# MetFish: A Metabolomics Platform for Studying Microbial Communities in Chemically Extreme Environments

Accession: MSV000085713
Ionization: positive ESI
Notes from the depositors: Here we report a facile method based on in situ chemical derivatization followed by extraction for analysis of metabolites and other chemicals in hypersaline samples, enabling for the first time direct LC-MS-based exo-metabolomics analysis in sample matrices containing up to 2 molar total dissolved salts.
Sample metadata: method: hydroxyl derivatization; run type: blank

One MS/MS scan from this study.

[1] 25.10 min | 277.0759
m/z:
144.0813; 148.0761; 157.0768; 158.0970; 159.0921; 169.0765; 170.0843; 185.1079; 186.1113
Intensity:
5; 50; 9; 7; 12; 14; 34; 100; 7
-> Formula candidates: C12H13N4O2S+ (score 0.69, explains 84%). Top candidate: [M+H]+ of C12H12N4O2S. Assuming C12H13N4O2S+: peaks explained: 185.1079 C12H13N2+, 169.0765 C11H9N2+, 148.0761 C9H10NO+. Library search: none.
